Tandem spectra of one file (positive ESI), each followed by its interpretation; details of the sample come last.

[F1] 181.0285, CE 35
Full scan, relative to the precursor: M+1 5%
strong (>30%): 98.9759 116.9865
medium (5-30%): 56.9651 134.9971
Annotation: Reads as inorganic or metal-containing ion. Elutes at 13.8 min.

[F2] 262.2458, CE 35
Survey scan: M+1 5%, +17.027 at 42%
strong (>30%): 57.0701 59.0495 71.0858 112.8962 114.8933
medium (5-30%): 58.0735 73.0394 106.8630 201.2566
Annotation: Composition C15H33O3+; not identified further. The selected precursor is its M+1 isotope peak. Elutes at 13.8 min.

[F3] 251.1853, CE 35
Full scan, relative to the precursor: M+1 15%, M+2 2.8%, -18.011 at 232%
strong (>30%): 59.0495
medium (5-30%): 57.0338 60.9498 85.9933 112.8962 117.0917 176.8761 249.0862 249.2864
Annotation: Tentatively Tetrapropylene glycol, CC(O)COC(C)COC(C)COC(C)CO (C12H26O5, [M+H]+). Elutes at 13.8 min.
Ranked candidates for C12H26O5 [M+H]+: Tetrapropylene glycol, CC(O)COC(C)COC(C)COC(C)CO 0.52; CC(O)COC(C)COCC(C)OCC(C)O 0.06; 1-[2-[2-(2-hydroxypropoxy)propoxy]propoxy]propan-2-ol, CC(O)COCC(C)OCC(C)OCC(C)O 0.05; CC(O)COCC(C)OC(C)COCC(C)O 0.05; 3-[3-[3-(3-hydroxypropoxy)propoxy]propoxy]propan-1-ol, OCCCOCCCOCCCOCCCO 0.05; other 0.27
Peak assignments: 117.0917 C6H13O2+; 59.0495 C3H7O+; 57.0338 C3H5O+

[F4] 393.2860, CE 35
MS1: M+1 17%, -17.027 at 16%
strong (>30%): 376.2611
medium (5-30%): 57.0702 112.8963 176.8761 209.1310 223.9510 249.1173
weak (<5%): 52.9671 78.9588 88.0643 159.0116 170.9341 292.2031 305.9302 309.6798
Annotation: Best ion formula, uncertain: C21H37N4O3+. This scan alone may not settle the call. Elutes at 13.8 min.
Peak assignments: 376.2611 C21H34N3O3+ (loss of NH3); 292.2031 C16H26N3O2+; 57.0702 C4H9+

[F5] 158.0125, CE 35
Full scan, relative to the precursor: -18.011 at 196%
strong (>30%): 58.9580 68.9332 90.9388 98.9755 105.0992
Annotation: Reads as inorganic or metal-containing ion. Elutes at 13.8 min.

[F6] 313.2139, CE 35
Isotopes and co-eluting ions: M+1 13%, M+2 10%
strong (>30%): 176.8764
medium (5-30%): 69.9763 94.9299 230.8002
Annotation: Composition C16H34KO3+; not identified further. Another ion of the same compound would help confirm this. Much of the strong signal is not assigned to this ion. Elutes at 13.8 min.

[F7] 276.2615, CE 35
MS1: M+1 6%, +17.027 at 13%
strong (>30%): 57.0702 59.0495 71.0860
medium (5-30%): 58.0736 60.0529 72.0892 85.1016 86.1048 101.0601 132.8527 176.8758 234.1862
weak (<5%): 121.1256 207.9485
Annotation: Likely formula C16H34O3 ([M+H]+, ion C16H35O3+). The selected precursor is its M+1 isotope peak. Elutes at 13.8 min.

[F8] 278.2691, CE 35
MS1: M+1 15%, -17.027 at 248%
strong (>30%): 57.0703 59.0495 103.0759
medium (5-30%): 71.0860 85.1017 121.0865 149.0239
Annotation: Tentatively 1-[2-(2-methoxyethoxy)ethoxy]decane, CCCCCCCCCCOCCOCCOC or a related isomer (C15H32O3, [M+NH4]+). Elutes at 13.8 min.
Ranked candidates for C15H32O3 [M+NH4]+: 1-[2-(2-methoxyethoxy)ethoxy]decane, CCCCCCCCCCOCCOCCOC 0.52; 2-(1-decoxypropan-2-yloxy)ethanol, CCCCCCCCCCOCC(C)OCCO 0.04; other 0.44
Peak assignments: 121.0865 C5H13O3+; 103.0759 C5H11O2+; 85.1017 C6H13+; 71.0860 C5H11+; 59.0495 C3H7O+; 57.0703 C4H9+

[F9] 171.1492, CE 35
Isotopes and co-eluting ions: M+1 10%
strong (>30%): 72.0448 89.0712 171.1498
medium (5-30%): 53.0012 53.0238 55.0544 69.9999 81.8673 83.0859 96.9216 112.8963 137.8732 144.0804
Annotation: Tentatively 3-Cyclohexyl-1,1-dimethylurea, CN(C)C(=O)NC1CCCCC1 (C9H18N2O, [M+H]+). This scan alone may not settle the call. Elutes at 13.8 min.
Ranked candidates for C9H18N2O [M+H]+: 3-Cyclohexyl-1,1-dimethylurea, CN(C)C(=O)NC1CCCCC1 0.51; N,N,4,4,6-pentamethyl-5,6-dihydro-1,3-oxazin-2-amine, CC1CC(C)(C)N=C(N(C)C)O1 0.06; other 0.43
Peak assignments: 171.1498 C9H19N2O+ precursor; 89.0712 C3H9N2O+ (loss of C6H10); 83.0859 C6H11+ (loss of C3H8N2O); 72.0448 C3H6NO+ (loss of C6H13N); 55.0544 C4H7+

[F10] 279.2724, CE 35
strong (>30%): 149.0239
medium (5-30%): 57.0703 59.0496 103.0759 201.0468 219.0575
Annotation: Composition C15H36NO3+; not identified further. The selected precursor is its M+1 isotope peak. The spectrum may be mixed. Elutes at 13.8 min.

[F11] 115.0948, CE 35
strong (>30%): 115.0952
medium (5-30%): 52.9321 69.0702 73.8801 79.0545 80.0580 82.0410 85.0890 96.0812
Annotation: Tentatively Caprolactam, OC1=NCCCCC1 (C6H11NO, [M+H]+). The selected precursor is its M+1 isotope peak. The spectrum may be mixed. Elutes at 13.8 min.

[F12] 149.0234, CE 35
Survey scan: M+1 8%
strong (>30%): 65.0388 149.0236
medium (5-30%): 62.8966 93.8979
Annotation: Composition C8H5O3+; not identified further. May be an in-source fragment. Elutes at 13.8 min.

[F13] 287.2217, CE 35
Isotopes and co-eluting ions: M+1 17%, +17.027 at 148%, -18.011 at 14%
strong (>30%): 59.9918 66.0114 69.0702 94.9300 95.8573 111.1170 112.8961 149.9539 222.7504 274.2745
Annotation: Best ion formula, uncertain: C16H31O4+. This scan alone may not settle the call. Much of the strong signal is not assigned to this ion. Elutes at 13.8 min.

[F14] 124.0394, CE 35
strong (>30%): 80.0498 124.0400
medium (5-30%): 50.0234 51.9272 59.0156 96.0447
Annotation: Tentatively nicotinic acid, O=C(O)c1cccnc1 or a related isomer (C6H5NO2, [M+H]+). Elutes at 13.8 min.
Ranked candidates for C6H5NO2 [M+H]+: nicotinic acid, O=C(O)c1cccnc1 0.49; Isonicotinic acid, O=C(O)c1ccncc1 0.21; other 0.30
Peak assignments: 124.0400 C6H6NO2+ precursor; 96.0447 C5H6NO+ (loss of CO); 80.0498 C5H6N+ (loss of CO2)

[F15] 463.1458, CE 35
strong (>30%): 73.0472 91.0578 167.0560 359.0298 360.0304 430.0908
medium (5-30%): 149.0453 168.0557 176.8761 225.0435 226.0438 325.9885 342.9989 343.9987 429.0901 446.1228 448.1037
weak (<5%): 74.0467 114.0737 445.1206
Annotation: Reads as siloxane background ion. Elutes at 13.8 min.

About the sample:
Organism or sample type: Vibrio cholerae
Mass spectrometer: Thermo Fusion Orbitrap
This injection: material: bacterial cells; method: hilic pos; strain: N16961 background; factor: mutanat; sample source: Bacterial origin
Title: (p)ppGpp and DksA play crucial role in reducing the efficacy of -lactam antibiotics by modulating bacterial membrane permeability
